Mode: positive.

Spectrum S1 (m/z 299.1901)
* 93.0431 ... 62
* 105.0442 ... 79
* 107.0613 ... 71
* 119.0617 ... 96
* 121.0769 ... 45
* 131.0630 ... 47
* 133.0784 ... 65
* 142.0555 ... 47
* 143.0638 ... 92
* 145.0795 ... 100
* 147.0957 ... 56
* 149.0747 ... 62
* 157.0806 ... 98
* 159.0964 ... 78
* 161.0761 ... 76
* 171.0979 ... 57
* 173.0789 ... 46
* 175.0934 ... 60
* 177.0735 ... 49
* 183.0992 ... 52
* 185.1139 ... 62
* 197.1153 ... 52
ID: No confident match or formula. Eluted at 5.0 min.

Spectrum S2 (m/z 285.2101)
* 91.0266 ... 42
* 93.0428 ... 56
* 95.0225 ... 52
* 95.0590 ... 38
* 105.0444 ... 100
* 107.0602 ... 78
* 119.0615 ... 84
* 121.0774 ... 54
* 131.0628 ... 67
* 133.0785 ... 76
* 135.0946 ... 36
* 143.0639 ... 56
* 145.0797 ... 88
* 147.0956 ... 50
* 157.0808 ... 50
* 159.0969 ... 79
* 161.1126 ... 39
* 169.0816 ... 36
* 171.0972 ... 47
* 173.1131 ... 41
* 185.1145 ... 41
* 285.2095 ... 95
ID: Unassigned. Eluted at 5.0 min.

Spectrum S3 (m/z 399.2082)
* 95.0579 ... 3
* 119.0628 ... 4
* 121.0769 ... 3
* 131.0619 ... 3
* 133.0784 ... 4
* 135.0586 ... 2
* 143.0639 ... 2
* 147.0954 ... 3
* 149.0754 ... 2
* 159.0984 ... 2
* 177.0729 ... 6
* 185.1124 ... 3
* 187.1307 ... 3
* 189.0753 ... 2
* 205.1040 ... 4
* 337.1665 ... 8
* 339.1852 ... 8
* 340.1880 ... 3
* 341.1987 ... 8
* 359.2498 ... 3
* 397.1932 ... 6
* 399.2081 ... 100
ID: Mass differences fit C2H4O2 to 339.1852. Eluted at 5.0 min.

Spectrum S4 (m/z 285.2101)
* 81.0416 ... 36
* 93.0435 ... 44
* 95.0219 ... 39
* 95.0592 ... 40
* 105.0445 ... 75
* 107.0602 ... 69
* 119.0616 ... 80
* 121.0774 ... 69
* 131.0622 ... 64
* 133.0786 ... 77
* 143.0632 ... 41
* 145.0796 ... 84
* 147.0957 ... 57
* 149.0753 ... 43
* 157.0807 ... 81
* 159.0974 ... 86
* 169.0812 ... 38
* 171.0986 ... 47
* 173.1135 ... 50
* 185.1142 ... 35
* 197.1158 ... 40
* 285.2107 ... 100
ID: Not annotated. Eluted at 5.0 min.

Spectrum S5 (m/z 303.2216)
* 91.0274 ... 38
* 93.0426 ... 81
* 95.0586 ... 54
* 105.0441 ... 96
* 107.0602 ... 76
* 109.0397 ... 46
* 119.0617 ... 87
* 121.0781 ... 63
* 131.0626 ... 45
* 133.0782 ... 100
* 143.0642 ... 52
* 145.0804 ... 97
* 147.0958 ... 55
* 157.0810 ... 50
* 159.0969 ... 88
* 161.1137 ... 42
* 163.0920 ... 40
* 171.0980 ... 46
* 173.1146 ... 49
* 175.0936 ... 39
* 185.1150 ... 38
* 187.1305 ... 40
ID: Unknown. Eluted at 5.0 min.

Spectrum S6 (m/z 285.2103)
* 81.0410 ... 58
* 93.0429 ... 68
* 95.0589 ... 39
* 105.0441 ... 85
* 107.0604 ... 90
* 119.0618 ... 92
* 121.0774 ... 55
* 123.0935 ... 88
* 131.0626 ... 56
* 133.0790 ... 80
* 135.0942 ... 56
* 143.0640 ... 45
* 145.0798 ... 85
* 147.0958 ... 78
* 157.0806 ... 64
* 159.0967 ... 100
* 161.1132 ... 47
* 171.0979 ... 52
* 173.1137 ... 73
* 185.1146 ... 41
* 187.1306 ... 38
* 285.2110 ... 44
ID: Unassigned. Eluted at 5.0 min.

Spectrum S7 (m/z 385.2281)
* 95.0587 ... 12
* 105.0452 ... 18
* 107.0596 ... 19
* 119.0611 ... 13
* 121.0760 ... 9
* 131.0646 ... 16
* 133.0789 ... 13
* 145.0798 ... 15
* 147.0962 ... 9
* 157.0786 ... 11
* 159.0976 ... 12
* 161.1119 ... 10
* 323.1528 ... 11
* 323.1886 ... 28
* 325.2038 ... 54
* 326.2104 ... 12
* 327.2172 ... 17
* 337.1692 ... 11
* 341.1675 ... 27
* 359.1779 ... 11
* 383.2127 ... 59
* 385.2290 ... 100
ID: Small ions: 105.0452 C6H5N2+. Eluted at 5.0 min.

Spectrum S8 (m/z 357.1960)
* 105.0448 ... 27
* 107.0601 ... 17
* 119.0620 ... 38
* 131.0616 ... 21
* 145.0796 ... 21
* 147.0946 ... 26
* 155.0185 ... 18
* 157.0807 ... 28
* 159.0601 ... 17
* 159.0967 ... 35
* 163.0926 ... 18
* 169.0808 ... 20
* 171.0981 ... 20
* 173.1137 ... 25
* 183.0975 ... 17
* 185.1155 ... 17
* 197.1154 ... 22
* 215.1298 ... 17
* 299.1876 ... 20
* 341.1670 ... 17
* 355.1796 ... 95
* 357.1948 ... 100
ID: Small ions: 107.0601 C6H7N2+, 105.0448 C6H5N2+. Eluted at 5.0 min.

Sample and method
Organism or sample type: Sarcophyton trocheliophorum
MS platform: maXis
Study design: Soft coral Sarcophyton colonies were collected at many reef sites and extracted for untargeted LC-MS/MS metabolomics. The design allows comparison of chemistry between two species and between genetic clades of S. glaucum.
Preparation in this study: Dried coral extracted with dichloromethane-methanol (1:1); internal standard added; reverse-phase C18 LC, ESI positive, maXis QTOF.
Material: soft coral tissue, dried
Extract: dichloromethane-methanol (1:1)
Latitude and longitude as deposited: 7.18 N, 134.36 E
Method: C18 reverse phase, ESI positive, maXis
Data set: Sarcophyton coral samples from Palau
Accession: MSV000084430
